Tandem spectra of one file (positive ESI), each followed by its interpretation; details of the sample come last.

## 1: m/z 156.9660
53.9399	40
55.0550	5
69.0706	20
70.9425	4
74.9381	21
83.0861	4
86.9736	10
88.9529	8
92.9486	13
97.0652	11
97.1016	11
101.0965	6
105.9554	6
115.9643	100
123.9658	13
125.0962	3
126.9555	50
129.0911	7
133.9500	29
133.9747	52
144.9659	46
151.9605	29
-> Likely inorganic or metal-containing ion. Estimated probability 0.80. Retention 5.2 min.

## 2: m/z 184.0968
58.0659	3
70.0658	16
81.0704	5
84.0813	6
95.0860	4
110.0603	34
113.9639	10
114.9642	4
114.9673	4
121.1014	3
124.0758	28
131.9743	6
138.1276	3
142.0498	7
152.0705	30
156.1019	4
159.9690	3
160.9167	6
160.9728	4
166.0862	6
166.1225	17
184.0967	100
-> Ion C9H14NO3+, likely [M+H]+ of C9H13NO3; structure open. Estimated probability 0.84. Retention 3.0 min.
Peaks: 58.0659: C3H8N+ (loss of C6H6O3); 70.0658: C4H8N+ (loss of C5H6O3); 81.0704: C6H9+ (loss of C3H5NO3); 84.0813: C5H10N+ (loss of C4H4O3); 95.0860: C7H11+ (loss of C2H3NO3); 110.0603: C6H8NO+ (loss of C3H6O2); 124.0758: C7H10NO+ (loss of C2H4O2); 142.0498: C6H8NO3+ (loss of C3H6); 152.0705: C8H10NO2+ (loss of CH4O); 156.1019: C8H14NO2+ (loss of CO); 166.0862: C9H12NO2+ (loss of H2O); 184.0967: precursor

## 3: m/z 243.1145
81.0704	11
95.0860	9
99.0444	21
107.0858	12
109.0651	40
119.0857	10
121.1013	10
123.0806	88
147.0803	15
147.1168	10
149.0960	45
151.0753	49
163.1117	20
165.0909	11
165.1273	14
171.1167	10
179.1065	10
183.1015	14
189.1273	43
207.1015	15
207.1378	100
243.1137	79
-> Tentative composition C13H20ClO2+. The call may need more than this one scan. Estimated probability 0.66. Retention 4.0 min.
Peaks: 81.0704: C6H9+ (loss of C7H11ClO2); 95.0860: C7H11+ (loss of C6H9ClO2); 99.0444: C5H7O2+ (loss of C8H13Cl); 107.0858: C8H11+ (loss of C5H9ClO2); 109.0651: C7H9O+ (loss of C6H11ClO); 119.0857: C9H11+ (loss of C4H9ClO2); 121.1013: C9H13+ (loss of C4H7ClO2); 123.0806: C8H11O+ (loss of C5H9ClO); 147.0803: C10H11O+ (loss of C3H9ClO); 147.1168: C11H15+ (loss of C2H5ClO2); 149.0960: C10H13O+ (loss of C3H7ClO); 151.0753: C9H11O2+ (loss of C4H9Cl); 163.1117: C11H15O+ (loss of C2H5ClO); 165.0909: C10H13O2+ (loss of C3H7Cl); 165.1273: C11H17O+ (loss of C2H3ClO); 171.1167: C13H15+ (loss of H5ClO2); 179.1065: C11H15O2+ (loss of C2H5Cl); 189.1273: C13H17O+ (loss of H3ClO); 207.1378: C13H19O2+ (loss of HCl); 243.1137: precursor

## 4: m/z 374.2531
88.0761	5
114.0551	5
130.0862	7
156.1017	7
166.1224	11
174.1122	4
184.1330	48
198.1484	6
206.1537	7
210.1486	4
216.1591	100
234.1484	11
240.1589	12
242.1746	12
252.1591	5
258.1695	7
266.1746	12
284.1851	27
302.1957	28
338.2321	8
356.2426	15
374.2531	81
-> Ion C19H36NO6+, likely [M+H]+ of C19H35NO6; structure open. Estimated probability 0.88. Retention 4.0 min.
Peaks: 88.0761: C4H10NO+; 114.0551: C5H8NO2+; 130.0862: C6H12NO2+; 156.1017: C8H14NO2+; 166.1224: C10H16NO+; 174.1122: C8H16NO3+; 184.1330: C10H18NO2+ (loss of C9H18O4); 198.1484: C11H20NO2+ (loss of C8H16O4); 210.1486: C12H20NO2+ (loss of C7H16O4); 216.1591: C11H22NO3+ (loss of C8H14O3); 240.1589: C13H22NO3+ (loss of C6H14O3); 242.1746: C13H24NO3+ (loss of C6H12O3); 258.1695: C13H24NO4+ (loss of C6H12O2); 302.1957: C15H28NO5+ (loss of C4H8O); 374.2531: precursor

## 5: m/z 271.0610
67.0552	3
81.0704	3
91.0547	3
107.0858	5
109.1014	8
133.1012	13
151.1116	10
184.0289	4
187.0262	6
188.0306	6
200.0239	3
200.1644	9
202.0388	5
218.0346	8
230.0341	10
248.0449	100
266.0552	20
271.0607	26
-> No confident formula. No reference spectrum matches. Retention 4.8 min.

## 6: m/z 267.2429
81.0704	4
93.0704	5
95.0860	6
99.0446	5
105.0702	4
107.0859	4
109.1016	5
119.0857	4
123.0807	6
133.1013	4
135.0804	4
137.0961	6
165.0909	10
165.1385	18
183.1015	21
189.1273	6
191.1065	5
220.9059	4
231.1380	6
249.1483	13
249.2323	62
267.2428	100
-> Losses from the precursor: H2O to 249.2323. Low-mass fragments fit 165.1385 C10H17N2+, 137.0961 C9H13O+, 123.0807 C8H11O+, 109.1016 C8H13+, 107.0859 C8H11+, 95.0860 C7H11+, 93.0704 C7H9+, 81.0704 C6H9+. No confident formula. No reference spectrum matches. Retention 5.8 min.

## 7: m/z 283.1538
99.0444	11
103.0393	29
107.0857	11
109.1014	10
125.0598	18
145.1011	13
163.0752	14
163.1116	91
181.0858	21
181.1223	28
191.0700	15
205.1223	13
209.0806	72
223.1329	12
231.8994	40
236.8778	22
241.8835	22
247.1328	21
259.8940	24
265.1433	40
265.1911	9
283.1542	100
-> Ion C15H23O5+, likely [M+H]+ of C15H22O5; structure open. Estimated probability 0.90. Retention 4.4 min.
Structure candidates for C15H22O5 [M+H]+, most likely first: 0.25 artemisinin, CC1CCC2C(C)C(=O)OC3OC4(C)CCC1C32OO4; 0.09 CC1CCC2C(C)C(=O)OC23C2OOC(C)(CCC13)O2; 0.06 CC1CCC23OOC(C)(O2)C2OC3(C1)C(C)C(=O)C2C; 0.06 Pleurospiroketal E, CC1=C2CCC(C)(O)C(O)C2OC12OC(C)(C)CC2=O; 0.54 something else
Peaks: 99.0444: C5H7O2+ (loss of C10H16O3); 103.0393: C4H7O3+ (loss of C11H16O2); 107.0857: C8H11+ (loss of C7H12O5); 109.1014: C8H13+ (loss of C7H10O5); 125.0598: C7H9O2+ (loss of C8H14O3); 145.1011: C11H13+ (loss of C4H10O5); 163.0752: C10H11O2+ (loss of C5H12O3); 163.1116: C11H15O+ (loss of C4H8O4); 181.0858: C10H13O3+ (loss of C5H10O2); 181.1223: C11H17O2+ (loss of C4H6O3); 205.1223: C13H17O2+ (loss of C2H6O3); 209.0806: C11H13O4+ (loss of C4H10O); 223.1329: C13H19O3+ (loss of C2H4O2); 247.1328: C15H19O3+ (loss of 2 H2O); 265.1433: C15H21O4+ (loss of H2O); 283.1542: precursor

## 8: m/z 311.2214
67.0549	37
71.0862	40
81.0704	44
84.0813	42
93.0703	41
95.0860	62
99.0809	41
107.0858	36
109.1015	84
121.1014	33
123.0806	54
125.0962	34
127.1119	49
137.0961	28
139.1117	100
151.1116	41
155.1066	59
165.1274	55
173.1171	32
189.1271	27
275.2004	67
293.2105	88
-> Losses from the precursor: H2O to 293.2105, 2 H2O to 275.2004. Low-mass fragments fit 173.1171 C9H17O3+, 165.1274 C11H17O+, 155.1066 C9H15O2+, 151.1116 C10H15O+, 139.1117 C9H15O+, 137.0961 C9H13O+, 127.1119 C8H15O+, 125.0962 C8H13O+, 123.0806 C8H11O+, 121.1014 C9H13+, 109.1015 C8H13+, 107.0858 C8H11+, 99.0809 C6H11O+, 95.0860 C7H11+, 93.0703 C7H9+, 84.0813 C5H10N+, 81.0704 C6H9+. Often a marker: 84.0813 (lysine or pipecolate immonium); isomers are possible. No confident formula. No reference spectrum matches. Retention 5.6 min.

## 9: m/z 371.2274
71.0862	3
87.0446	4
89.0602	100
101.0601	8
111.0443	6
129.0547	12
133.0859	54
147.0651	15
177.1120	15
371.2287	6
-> [M+H]+ of C16H34O9, probably Octaethylene glycol, OCCOCCOCCOCCOCCOCCOCCOCCO. Estimated probability 0.90. Retention 2.9 min.
Structure candidates for C16H34O9 [M+H]+, most likely first: 0.90 Octaethylene glycol, OCCOCCOCCOCCOCCOCCOCCOCCO; 0.10 something else
Peaks: 89.0602: C4H9O2+ from *CCOCCO; 101.0601: C5H9O2+; 111.0443: C6H7O2+; 129.0547: C6H9O3+; 133.0859: C6H13O3+ from *CCOCCOCCO; 147.0651: C6H11O4+; 177.1120: C8H17O4+ from *CCOCCOCCOCCO; 371.2287: precursor

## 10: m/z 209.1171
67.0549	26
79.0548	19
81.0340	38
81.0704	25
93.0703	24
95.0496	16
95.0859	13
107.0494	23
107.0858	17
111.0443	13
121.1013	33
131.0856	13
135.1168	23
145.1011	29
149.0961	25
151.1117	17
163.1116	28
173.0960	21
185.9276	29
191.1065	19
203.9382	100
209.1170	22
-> Ion formula C12H17O3+; adduct and structure open. Estimated probability 1.00. Retention 4.6 min.
Peaks: 67.0549: C5H7+ (loss of C7H10O3); 79.0548: C6H7+ (loss of C6H10O3); 81.0340: C5H5O+ (loss of C7H12O2); 81.0704: C6H9+ (loss of C6H8O3); 93.0703: C7H9+ (loss of C5H8O3); 95.0496: C6H7O+ (loss of C6H10O2); 95.0859: C7H11+ (loss of C5H6O3); 107.0494: C7H7O+ (loss of C5H10O2); 107.0858: C8H11+ (loss of C4H6O3); 111.0443: C6H7O2+ (loss of C6H10O); 121.1013: C9H13+ (loss of C3H4O3); 131.0856: C10H11+ (loss of C2H6O3); 135.1168: C10H15+ (loss of C2H2O3); 145.1011: C11H13+ (loss of CH2O2 + H2O); 149.0961: C10H13O+ (loss of C2H4O2); 151.1117: C10H15O+ (loss of C2H2O2); 163.1116: C11H15O+ (loss of CH2O2); 173.0960: C12H13O+ (loss of 2 H2O); 191.1065: C12H15O2+ (loss of H2O); 209.1170: precursor

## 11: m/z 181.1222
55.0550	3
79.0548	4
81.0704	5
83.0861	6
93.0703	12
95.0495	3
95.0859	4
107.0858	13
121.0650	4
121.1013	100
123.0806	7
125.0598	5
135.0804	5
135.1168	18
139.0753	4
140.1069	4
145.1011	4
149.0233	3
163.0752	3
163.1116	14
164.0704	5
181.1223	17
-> Ion formula C11H17O2+; adduct and structure open. A better scan would help confirm this. Estimated probability 0.98. Retention 4.3 min.
Peaks: 81.0704: C6H9+ (loss of C5H8O2); 83.0861: C6H11+ (loss of C5H6O2); 93.0703: C7H9+ (loss of C4H8O2); 95.0859: C7H11+ (loss of C4H6O2); 107.0858: C8H11+ (loss of C3H6O2); 121.0650: C8H9O+ (loss of C3H8O); 121.1013: C9H13+ (loss of C2H4O2); 123.0806: C8H11O+ (loss of C3H6O); 125.0598: C7H9O2+ (loss of C4H8); 135.0804: C9H11O+ (loss of C2H6O); 135.1168: C10H15+ (loss of CH2O2); 139.0753: C8H11O2+ (loss of C3H6); 145.1011: C11H13+ (loss of 2 H2O); 163.1116: C11H15O+ (loss of H2O); 181.1223: precursor

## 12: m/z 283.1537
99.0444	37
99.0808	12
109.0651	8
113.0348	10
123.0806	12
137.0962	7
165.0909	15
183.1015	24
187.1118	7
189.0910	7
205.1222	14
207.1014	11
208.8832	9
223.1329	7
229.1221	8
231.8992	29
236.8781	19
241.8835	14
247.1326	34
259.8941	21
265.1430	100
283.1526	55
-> Losses from the precursor: H2O to 265.1430, 2 H2O to 247.1326. Ranked ion formulas (unconfirmed): C15H23O5+, score 0.94. The first would be C15H22O5 as [M+H]+. Assuming C15H23O5+: fragments: 265.1430 C15H21O4+, 247.1326 C15H19O3+, 229.1221 C15H17O2+, 223.1329 C13H19O3+, 207.1014 C12H15O3+, 205.1222 C13H17O2+, 189.0910 C12H13O2+, 187.1118 C13H15O+, 183.1015 C10H15O3+, 165.0909 C10H13O2+, 137.0962 C9H13O+, 123.0806 C8H11O+, 109.0651 C7H9O+, 99.0808 C6H11O+, 99.0444 C5H7O2+. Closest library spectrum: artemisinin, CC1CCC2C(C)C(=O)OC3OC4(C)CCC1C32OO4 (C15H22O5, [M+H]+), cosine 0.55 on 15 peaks; too weak to name it. Retention 3.1 min.

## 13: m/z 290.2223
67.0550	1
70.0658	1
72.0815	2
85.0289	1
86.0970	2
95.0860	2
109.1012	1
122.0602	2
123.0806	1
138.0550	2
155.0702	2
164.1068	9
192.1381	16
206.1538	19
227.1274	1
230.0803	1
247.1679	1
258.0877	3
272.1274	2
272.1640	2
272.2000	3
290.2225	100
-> Ranked ion formulas (unconfirmed): C17H28N3O+, score 0.64. The first would be C17H27N3O as [M+H]+. Assuming C17H28N3O+: fragment formulas: 206.1538 C13H20NO+, 192.1381 C12H18NO+, 164.1068 C10H14NO+, 123.0806 C8H11O+, 122.0602 C7H8NO+, 95.0860 C7H11+, 86.0970 C5H12N+, 72.0815 C4H10N+. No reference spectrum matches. Retention 4.9 min.

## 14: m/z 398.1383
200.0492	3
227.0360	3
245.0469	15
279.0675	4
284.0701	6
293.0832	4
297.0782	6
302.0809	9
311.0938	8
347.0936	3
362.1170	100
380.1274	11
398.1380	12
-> Ranked ion formulas (unconfirmed): C17H24N3O6S+, score 0.10. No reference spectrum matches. Retention 4.8 min.

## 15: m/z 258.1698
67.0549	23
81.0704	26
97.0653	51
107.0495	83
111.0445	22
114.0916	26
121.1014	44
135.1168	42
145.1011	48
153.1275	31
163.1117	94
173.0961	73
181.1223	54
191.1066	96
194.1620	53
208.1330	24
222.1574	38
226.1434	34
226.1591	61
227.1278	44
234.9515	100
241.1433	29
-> Ion formula C13H24NO4+; adduct and structure open. Estimated probability 1.00. Retention 5.3 min.
Peaks: 67.0549: C5H7+ (loss of C8H17NO4); 81.0704: C6H9+ (loss of C7H15NO4); 97.0653: C6H9O+ (loss of C7H15NO3); 107.0495: C7H7O+ (loss of C6H17NO3); 111.0445: C6H7O2+ (loss of C7H17NO2); 121.1014: C9H13+ (loss of C4H11NO4); 135.1168: C10H15+ (loss of C3H9NO4); 145.1011: C11H13+ (loss of C2H11NO4); 153.1275: C10H17O+ (loss of C3H7NO3); 163.1117: C11H15O+ (loss of C2H9NO3); 173.0961: C12H13O+ (loss of CH11NO3); 181.1223: C11H17O2+ (loss of C2H7NO2); 191.1066: C12H15O2+ (loss of CH9NO2); 208.1330: C12H18NO2+ (loss of CH6O2); 226.1434: C12H20NO3+ (loss of CH4O); 227.1278: C12H19O4+ (loss of CH5N); 241.1433: C13H21O4+ (loss of NH3)

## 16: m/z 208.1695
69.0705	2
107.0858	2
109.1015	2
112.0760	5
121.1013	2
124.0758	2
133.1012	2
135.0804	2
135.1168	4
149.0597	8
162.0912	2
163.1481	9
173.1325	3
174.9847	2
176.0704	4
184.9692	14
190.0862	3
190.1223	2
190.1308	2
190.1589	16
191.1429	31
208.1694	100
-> Tentative composition C13H22NO+. Estimated probability 0.78. Retention 3.5 min.
Peaks: 69.0705: C5H9+ (loss of C8H13NO); 107.0858: C8H11+ (loss of C5H11NO); 109.1015: C8H13+ (loss of C5H9NO); 112.0760: C6H10NO+ (loss of C7H12); 121.1013: C9H13+ (loss of C4H9NO); 124.0758: C7H10NO+ (loss of C6H12); 133.1012: C10H13+ (loss of C3H9NO); 135.0804: C9H11O+ (loss of C4H11N); 135.1168: C10H15+ (loss of C3H7NO); 163.1481: C12H19+ (loss of CH3NO); 173.1325: C13H17+ (loss of H2O + NH3); 190.1589: C13H20N+ (loss of H2O); 191.1429: C13H19O+ (loss of NH3); 208.1694: precursor

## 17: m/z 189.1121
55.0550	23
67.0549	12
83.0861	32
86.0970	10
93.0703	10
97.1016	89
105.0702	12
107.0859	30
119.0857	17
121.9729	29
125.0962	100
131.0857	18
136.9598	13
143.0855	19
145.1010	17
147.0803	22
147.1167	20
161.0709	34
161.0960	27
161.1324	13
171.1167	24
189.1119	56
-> Losses from the precursor: CH2O2 + H2O to 125.0962. Low-mass fragments fit 125.0962 C8H13O+, 97.1016 C7H13+, 86.0970 C5H12N+, 83.0861 C6H11+. No confident formula. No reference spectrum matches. Retention 4.6 min.

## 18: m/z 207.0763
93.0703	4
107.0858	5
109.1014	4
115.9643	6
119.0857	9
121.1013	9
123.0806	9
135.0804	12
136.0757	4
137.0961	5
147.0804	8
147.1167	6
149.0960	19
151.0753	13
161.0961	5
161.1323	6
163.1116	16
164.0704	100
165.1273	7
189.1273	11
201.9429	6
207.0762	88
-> Losses from the precursor: HNCO to 164.0704. Ranked ion formulas (unconfirmed): C10H11N2O3+, score 0.69. The first would be C10H10N2O3 as [M+H]+. Assuming C10H11N2O3+: fragment formulas: 164.0704 C9H10NO2+, 151.0753 C9H11O2+, 136.0757 C8H10NO+, 135.0804 C9H11O+, 123.0806 C8H11O+, 119.0857 C9H11+, 107.0858 C8H11+, 93.0703 C7H9+. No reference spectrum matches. Retention 3.7 min.

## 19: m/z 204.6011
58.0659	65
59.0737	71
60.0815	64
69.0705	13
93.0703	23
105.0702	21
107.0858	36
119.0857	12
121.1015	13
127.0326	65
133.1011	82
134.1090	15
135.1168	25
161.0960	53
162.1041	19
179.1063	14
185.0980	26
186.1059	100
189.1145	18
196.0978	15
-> No confident formula. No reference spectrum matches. Retention 3.3 min.

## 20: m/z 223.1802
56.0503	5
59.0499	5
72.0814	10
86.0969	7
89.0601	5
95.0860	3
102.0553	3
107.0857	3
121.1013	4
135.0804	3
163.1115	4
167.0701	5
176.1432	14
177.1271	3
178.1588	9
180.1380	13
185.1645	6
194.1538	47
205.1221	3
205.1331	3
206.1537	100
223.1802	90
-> Ion C13H23N2O+, likely [M+H]+ of C13H22N2O; structure open. Estimated probability 0.81. Retention 2.7 min.
Peaks: 56.0503: C3H6N+ (loss of C10H17NO); 59.0499: C3H7O+ (loss of C10H16N2); 72.0814: C4H10N+ (loss of C9H13NO); 86.0969: C5H12N+ (loss of C8H11NO); 121.1013: C9H13+ (loss of C4H10N2O); 163.1115: C11H15O+ (loss of C2H8N2); 176.1432: C12H18N+ (loss of CH5NO); 178.1588: C12H20N+ (loss of CH3NO); 180.1380: C11H18NO+ (loss of C2H5N); 185.1645: C10H21N2O+ (loss of C3H2); 194.1538: C12H20NO+ (loss of CH3N); 206.1537: C13H20NO+ (loss of NH3); 223.1802: precursor

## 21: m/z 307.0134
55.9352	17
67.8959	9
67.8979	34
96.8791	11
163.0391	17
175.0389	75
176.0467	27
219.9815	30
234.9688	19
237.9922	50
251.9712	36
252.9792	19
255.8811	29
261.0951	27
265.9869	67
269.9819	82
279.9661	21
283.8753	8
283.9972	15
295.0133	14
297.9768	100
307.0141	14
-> Likely inorganic or metal-containing ion. Estimated probability 0.80. Retention 3.5 min.

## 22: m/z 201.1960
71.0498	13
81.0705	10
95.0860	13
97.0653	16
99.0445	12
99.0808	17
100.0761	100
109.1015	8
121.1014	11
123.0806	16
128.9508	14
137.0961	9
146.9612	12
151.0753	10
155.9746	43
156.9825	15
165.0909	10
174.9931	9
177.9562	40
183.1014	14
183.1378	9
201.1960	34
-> Ion C11H25N2O+, likely [M+H]+ of C11H24N2O; structure open. Retention 2.9 min.

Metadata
Source given for the study: environmental samples
Study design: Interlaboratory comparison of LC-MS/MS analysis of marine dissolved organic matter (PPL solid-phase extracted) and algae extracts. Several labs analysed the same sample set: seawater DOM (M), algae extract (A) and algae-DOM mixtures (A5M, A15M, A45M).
This injection: material: algae extract; method: laboratory 9; extract: PPL solid-phase extraction
Dataset: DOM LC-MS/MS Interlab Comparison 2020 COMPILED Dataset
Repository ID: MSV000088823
